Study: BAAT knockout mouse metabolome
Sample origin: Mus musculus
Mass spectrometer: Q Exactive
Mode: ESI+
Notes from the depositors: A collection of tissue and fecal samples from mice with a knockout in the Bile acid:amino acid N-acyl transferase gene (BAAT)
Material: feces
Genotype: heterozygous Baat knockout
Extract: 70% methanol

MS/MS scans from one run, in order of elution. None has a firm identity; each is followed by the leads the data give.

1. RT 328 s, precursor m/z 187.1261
s (over 33%) | 88.021 [C3H6NS+ loss of C6H13N], 118.967, 119.975, 187.126 [C9H19N2S+ precursor]
m (8 to 33%) | 55.054 [C4H7+ loss of C5H12N2S], 57.070 [C4H9+ loss of C5H10N2S], 83.085 [C6H11+ from *C1CCCCC1], 163.965
w (up to 8%) | 116.951, 117.959, 123.080, 130.159, 134.962, 142.068 [C7H12NS+ loss of C2H7N]
Identity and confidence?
[M+H]+ of C9H18N2S, probably 3-cyclohexyl-1,1-dimethylthiourea, CN(C)C(=S)NC1CCCCC1. (p = 0.73).
Chance of each structure for C9H18N2S [M+H]+: 73% 3-cyclohexyl-1,1-dimethylthiourea, CN(C)C(=S)NC1CCCCC1; 27% other

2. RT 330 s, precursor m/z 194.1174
s (over 33%) | 135.044 [C8H7O2+ loss of C3H9N], 194.118 [C11H16NO2+ precursor]
m (8 to 33%) | 58.065 [C3H8N+ loss of C8H8O2], 107.049 [C7H7O+ loss of C4H9NO], 149.059 [C9H9O2+ loss of C2H7N]
Best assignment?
[M]+ of C11H16NO2; best candidate, uncertain: (4-carboxyphenyl)methyl-trimethylazanium, C[N+](C)(C)Cc1ccc(C(=O)O)cc1. (p = 0.56).
Chance of each structure for C11H16NO2 [M]+: 56% (4-carboxyphenyl)methyl-trimethylazanium, C[N+](C)(C)Cc1ccc(C(=O)O)cc1; 6% (3-carboxyphenyl)methyl-trimethylazanium, C[N+](C)(C)Cc1cccc(C(=O)O)c1; 38% other

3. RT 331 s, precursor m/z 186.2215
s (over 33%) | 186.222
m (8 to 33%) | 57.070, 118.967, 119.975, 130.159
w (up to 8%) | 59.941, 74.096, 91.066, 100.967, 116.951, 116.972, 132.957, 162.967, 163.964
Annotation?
The ion is C12H28N+.

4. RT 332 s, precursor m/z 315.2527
s (over 33%) | 69.070 [C5H9+], 81.070 [C6H9+], 121.101 [C9H13+ loss of C9H22O4], 139.112 [C9H15O+ loss of C9H20O3], 203.128 [C10H19O4+ loss of C8H16], 259.190 [C14H27O4+ from *OC(=O)CCCCCCCCC(=O)OCCCC]
m (8 to 33%) | 55.054 [C4H7+], 67.054 [C5H7+], 79.054 [C6H7+], 93.070 [C7H9+], 95.085 [C7H11+], 97.065 [C6H9O+], 97.101 [C7H13+], 279.232 [C18H31O2+ loss of 2 H2O]
Best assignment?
[M+H]+ of C18H34O4, probably Dibutyl sebacate, CCCCOC(=O)CCCCCCCCC(=O)OCCCC. Class: Fatty Acyls. (p = 0.90).
Chance of each structure for C18H34O4 [M+H]+: 90% Dibutyl sebacate, CCCCOC(=O)CCCCCCCCC(=O)OCCCC; 10% other

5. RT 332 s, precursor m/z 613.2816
s (over 33%) | 126.022 [C2H8NO3S+], 462.266, 480.277
m (8 to 33%) | 119.085 [C9H11+], 157.101 [C12H13+], 199.148 [C15H19+], 208.064 [C7H14NO4S+], 209.133 [C16H17+], 213.164 [C16H21+], 227.143 [C16H19O+], 319.241, 337.251, 498.288, 516.298 [C26H46NO7S+ loss of H3NO3S]
Best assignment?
The ion is C26H49N2O10S2+. Class: Steroids and steroid derivatives. (p = 0.97)

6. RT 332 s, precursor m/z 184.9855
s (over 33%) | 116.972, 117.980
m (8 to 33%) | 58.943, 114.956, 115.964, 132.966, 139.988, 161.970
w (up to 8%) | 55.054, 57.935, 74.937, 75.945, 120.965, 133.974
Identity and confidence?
Reads as inorganic or metal-containing ion. (p = 0.80)

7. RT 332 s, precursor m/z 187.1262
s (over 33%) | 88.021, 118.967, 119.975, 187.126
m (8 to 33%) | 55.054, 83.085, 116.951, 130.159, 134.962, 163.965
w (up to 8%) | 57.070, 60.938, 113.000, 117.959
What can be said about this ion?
[M+H]+ of C9H18N2S, probably 3-cyclohexyl-1,1-dimethylthiourea, CN(C)C(=S)NC1CCCCC1.

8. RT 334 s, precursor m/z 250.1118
s (over 33%) | 182.049 [C6H8N5S+ loss of C5H8], 250.112 [C11H16N5S+ precursor]
m (8 to 33%) | 69.070 [C5H9+ loss of C6H7N5S], 134.046 [C5H4N5+ loss of C6H12S], 165.023 [C6H5N4S+ loss of C5H11N], 194.049 [C7H8N5S+ loss of C4H8]
Best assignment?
[M+H]+ of C11H15N5S; best candidate, uncertain: N-(3-methylbut-2-enyl)-2-methylsulfanyl-7H-purin-6-amine, CSc1nc(NCC=C(C)C)c2[nH]cnc2n1. (p = 0.51).
Chance of each structure for C11H15N5S [M+H]+: 51% N-(3-methylbut-2-enyl)-2-methylsulfanyl-7H-purin-6-amine, CSc1nc(NCC=C(C)C)c2[nH]cnc2n1; 49% other

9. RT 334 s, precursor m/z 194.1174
s (over 33%) | 135.044 [C8H7O2+ loss of C3H9N], 194.118 [C11H16NO2+ precursor]
m (8 to 33%) | 58.065 [C3H8N+ loss of C8H8O2], 107.049 [C7H7O+ loss of C4H9NO], 149.060 [C9H9O2+ loss of C2H7N]
w (up to 8%) | 81.016, 128.940, 148.111 [C10H14N+ loss of CH2O2]
Best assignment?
[M]+ of C11H16NO2; best candidate, uncertain: (4-carboxyphenyl)methyl-trimethylazanium, C[N+](C)(C)Cc1ccc(C(=O)O)cc1. (p = 0.56).
Chance of each structure for C11H16NO2 [M]+: 56% (4-carboxyphenyl)methyl-trimethylazanium, C[N+](C)(C)Cc1ccc(C(=O)O)cc1; 6% (3-carboxyphenyl)methyl-trimethylazanium, C[N+](C)(C)Cc1cccc(C(=O)O)c1; 38% other

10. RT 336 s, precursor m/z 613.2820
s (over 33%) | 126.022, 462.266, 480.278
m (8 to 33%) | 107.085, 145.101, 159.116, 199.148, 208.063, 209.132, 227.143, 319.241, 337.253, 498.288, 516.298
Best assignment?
The ion is C26H49N2O10S2+.

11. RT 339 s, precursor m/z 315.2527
s (over 33%) | 69.070 [C5H9+], 81.070 [C6H9+], 121.101 [C9H13+ loss of C9H22O4], 139.112 [C9H15O+ loss of C9H20O3], 203.128 [C10H19O4+ loss of C8H16], 259.190 [C14H27O4+ from *OC(=O)CCCCCCCCC(=O)OCCCC]
m (8 to 33%) | 55.054 [C4H7+], 67.054 [C5H7+], 79.054 [C6H7+], 93.070 [C7H9+], 95.085 [C7H11+], 97.065 [C6H9O+], 97.101 [C7H13+], 279.232 [C18H31O2+ loss of 2 H2O]
What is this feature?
[M+H]+ of C18H34O4, probably Dibutyl sebacate, CCCCOC(=O)CCCCCCCCC(=O)OCCCC. Class: Fatty Acyls. (p = 0.89).
Chance of each structure for C18H34O4 [M+H]+: 89% Dibutyl sebacate, CCCCOC(=O)CCCCCCCCC(=O)OCCCC; 11% other

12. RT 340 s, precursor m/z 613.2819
s (over 33%) | 126.022 [C2H8NO3S+], 337.253, 462.267, 480.279 [C22H42NO10+ loss of C4H7NS2], 498.290 [C23H48NO6S2+ loss of C3HNO4]
m (8 to 33%) | 107.085 [C8H11+], 119.086 [C9H11+], 185.132 [C14H17+], 208.063 [C7H14NO4S+], 209.132, 213.163 [C16H21+], 227.142 [C16H19O+], 319.241, 516.300 [C26H46NO7S+ loss of H3NO3S]
What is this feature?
The ion is C26H49N2O10S2+. Class: Steroids and steroid derivatives. (p = 0.97)

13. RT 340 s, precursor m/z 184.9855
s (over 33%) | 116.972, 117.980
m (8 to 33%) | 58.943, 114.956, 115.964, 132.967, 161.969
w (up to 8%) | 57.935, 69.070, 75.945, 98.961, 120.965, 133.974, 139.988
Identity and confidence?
Reads as inorganic or metal-containing ion. (p = 0.80)

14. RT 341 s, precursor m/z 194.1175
s (over 33%) | 135.044 [C8H7O2+ loss of C3H9N], 194.118 [C11H16NO2+ precursor]
m (8 to 33%) | 58.065 [C3H8N+ loss of C8H8O2], 107.049 [C7H7O+ loss of C4H9NO], 149.060 [C9H9O2+ loss of C2H7N]
w (up to 8%) | 91.066
Best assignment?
[M]+ of C11H16NO2; best candidate, uncertain: (4-carboxyphenyl)methyl-trimethylazanium, C[N+](C)(C)Cc1ccc(C(=O)O)cc1. (p = 0.57).
Chance of each structure for C11H16NO2 [M]+: 57% (4-carboxyphenyl)methyl-trimethylazanium, C[N+](C)(C)Cc1ccc(C(=O)O)cc1; 6% (3-carboxyphenyl)methyl-trimethylazanium, C[N+](C)(C)Cc1cccc(C(=O)O)c1; 37% other

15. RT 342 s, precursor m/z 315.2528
s (over 33%) | 69.070 [C5H9+], 81.070 [C6H9+], 121.101 [C9H13+ loss of C9H22O4], 139.112 [C9H15O+ loss of C9H20O3], 203.128 [C10H19O4+ loss of C8H16], 259.190 [C14H27O4+ from *OC(=O)CCCCCCCCC(=O)OCCCC]
m (8 to 33%) | 55.054 [C4H7+], 67.054 [C5H7+], 79.054 [C6H7+], 93.070 [C7H9+], 95.085 [C7H11+], 97.065 [C6H9O+], 97.101 [C7H13+], 279.232 [C18H31O2+ loss of 2 H2O]
Which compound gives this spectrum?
[M+H]+ of C18H34O4, probably Dibutyl sebacate, CCCCOC(=O)CCCCCCCCC(=O)OCCCC. Class: Fatty Acyls. (p = 0.89).
Chance of each structure for C18H34O4 [M+H]+: 89% Dibutyl sebacate, CCCCOC(=O)CCCCCCCCC(=O)OCCCC; 11% other

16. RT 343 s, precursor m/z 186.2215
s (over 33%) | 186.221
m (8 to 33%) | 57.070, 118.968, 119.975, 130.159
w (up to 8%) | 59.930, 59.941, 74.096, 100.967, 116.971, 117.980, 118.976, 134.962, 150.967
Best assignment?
The ion is C12H28N+.

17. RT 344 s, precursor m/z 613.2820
s (over 33%) | 126.022 [C2H8NO3S+], 462.267, 480.279 [C22H42NO10+ loss of C4H7NS2], 498.289
m (8 to 33%) | 95.085 [C7H11+], 105.070 [C8H9+], 145.101 [C11H13+], 159.117 [C12H15+], 199.148 [C15H19+], 209.132, 213.164 [C16H21+], 227.143 [C16H19O+], 319.241, 337.253 [C24H33O+]
Identity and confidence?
The ion is C26H49N2O10S2+. Class: Steroids and steroid derivatives. (p = 0.97)

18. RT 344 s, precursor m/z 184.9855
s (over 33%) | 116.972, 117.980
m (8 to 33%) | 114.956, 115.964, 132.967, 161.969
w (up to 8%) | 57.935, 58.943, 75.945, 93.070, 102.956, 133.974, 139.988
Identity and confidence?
Reads as inorganic or metal-containing ion. (p = 0.80)

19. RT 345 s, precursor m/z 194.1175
s (over 33%) | 135.044 [C8H7O2+ loss of C3H9N], 194.117 [C11H16NO2+ precursor]
m (8 to 33%) | 58.065 [C3H8N+ loss of C8H8O2], 107.049 [C7H7O+ loss of C4H9NO], 149.059 [C9H9O2+ loss of C2H7N]
w (up to 8%) | 91.061
What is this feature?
[M]+ of C11H16NO2; best candidate, uncertain: (4-carboxyphenyl)methyl-trimethylazanium, C[N+](C)(C)Cc1ccc(C(=O)O)cc1. (p = 0.57).
Chance of each structure for C11H16NO2 [M]+: 57% (4-carboxyphenyl)methyl-trimethylazanium, C[N+](C)(C)Cc1ccc(C(=O)O)cc1; 6% (3-carboxyphenyl)methyl-trimethylazanium, C[N+](C)(C)Cc1cccc(C(=O)O)c1; 37% other

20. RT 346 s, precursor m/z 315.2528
s (over 33%) | 67.054 [C5H7+], 69.070 [C5H9+], 81.070 [C6H9+], 93.070 [C7H9+], 95.085 [C7H11+], 121.101 [C9H13+ loss of C9H22O4], 139.112 [C9H15O+ loss of C9H20O3], 203.128 [C10H19O4+ loss of C8H16], 259.190 [C14H27O4+ loss of C4H8], 279.231 [C18H31O2+ loss of 2 H2O]
m (8 to 33%) | 55.054 [C4H7+], 79.054 [C6H7+], 97.065 [C6H9O+], 97.101 [C7H13+]
Which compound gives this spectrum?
Tentatively the lipid FA 18:1;O2 (C18H34O4, [M+H]+). (p = 0.55)

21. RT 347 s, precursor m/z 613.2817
s (over 33%) | 126.022 [C2H8NO3S+], 462.266, 480.277
m (8 to 33%) | 105.070 [C8H9+], 145.101 [C11H13+], 159.116 [C12H15+], 185.132 [C14H17+], 199.148 [C15H19+], 209.132, 227.143 [C16H19O+], 319.241, 337.253, 498.288, 516.297 [C26H46NO7S+ loss of H3NO3S]
Best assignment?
The ion is C26H49N2O10S2+. Class: Steroids and steroid derivatives. (p = 0.97)

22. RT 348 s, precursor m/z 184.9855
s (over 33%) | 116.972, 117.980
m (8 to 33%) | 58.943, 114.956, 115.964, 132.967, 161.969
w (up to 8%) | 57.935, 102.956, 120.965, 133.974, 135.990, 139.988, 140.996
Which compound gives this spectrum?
Reads as inorganic or metal-containing ion. (p = 0.80)

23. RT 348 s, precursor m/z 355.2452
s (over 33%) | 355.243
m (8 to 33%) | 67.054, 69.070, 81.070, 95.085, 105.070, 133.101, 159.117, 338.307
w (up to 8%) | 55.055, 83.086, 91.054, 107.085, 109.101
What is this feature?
By mass alone: 133.101 C10H13+, 109.101 C8H13+, 107.085 C8H11+, 105.070 C8H9+, 95.085 C7H11+, 91.054 C7H7+, 83.086 C6H11+, 81.070 C6H9+, 69.070 C5H9+, 67.054 C5H7+, 55.055 C4H7+. Commonly read as 91.054 (benzyl or tropylium), though other structures fit. No formula scored well. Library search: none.

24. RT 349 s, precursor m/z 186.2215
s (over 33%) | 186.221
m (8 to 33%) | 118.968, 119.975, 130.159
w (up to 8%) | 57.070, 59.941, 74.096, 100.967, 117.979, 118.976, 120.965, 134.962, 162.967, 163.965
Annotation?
The ion is C12H28N+.

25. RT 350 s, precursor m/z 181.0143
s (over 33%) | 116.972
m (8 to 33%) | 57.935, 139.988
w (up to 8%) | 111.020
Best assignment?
Reads as inorganic or metal-containing ion. (p = 0.80)

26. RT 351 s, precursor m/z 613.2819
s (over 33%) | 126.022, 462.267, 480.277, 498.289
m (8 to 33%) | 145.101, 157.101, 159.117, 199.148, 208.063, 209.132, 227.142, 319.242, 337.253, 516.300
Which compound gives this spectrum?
The ion is C26H49N2O10S2+.

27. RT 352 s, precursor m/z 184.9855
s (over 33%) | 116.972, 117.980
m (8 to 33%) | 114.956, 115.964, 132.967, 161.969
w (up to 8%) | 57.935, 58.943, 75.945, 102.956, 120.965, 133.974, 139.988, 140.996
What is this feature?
Reads as inorganic or metal-containing ion. (p = 0.80)

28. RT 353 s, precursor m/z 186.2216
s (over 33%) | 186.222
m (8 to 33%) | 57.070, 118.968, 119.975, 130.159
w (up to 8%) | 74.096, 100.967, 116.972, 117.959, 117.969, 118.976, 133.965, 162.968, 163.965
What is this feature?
The ion is C12H28N+.

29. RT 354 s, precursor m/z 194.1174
s (over 33%) | 135.044 [C8H7O2+ loss of C3H9N], 194.117 [C11H16NO2+ precursor]
m (8 to 33%) | 58.065 [C3H8N+ loss of C8H8O2], 107.049 [C7H7O+ loss of C4H9NO], 149.060 [C9H9O2+ loss of C2H7N], 152.107 [C9H14NO+ loss of C2H2O], 180.102 [C10H14NO2+ loss of CH2]
w (up to 8%) | 148.112 [C10H14N+ loss of CH2O2]
What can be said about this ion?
[M]+ of C11H16NO2; best candidate, uncertain: (4-carboxyphenyl)methyl-trimethylazanium, C[N+](C)(C)Cc1ccc(C(=O)O)cc1. (p = 0.54).
Chance of each structure for C11H16NO2 [M]+: 54% (4-carboxyphenyl)methyl-trimethylazanium, C[N+](C)(C)Cc1ccc(C(=O)O)cc1; 6% (3-carboxyphenyl)methyl-trimethylazanium, C[N+](C)(C)Cc1cccc(C(=O)O)c1; 40% other
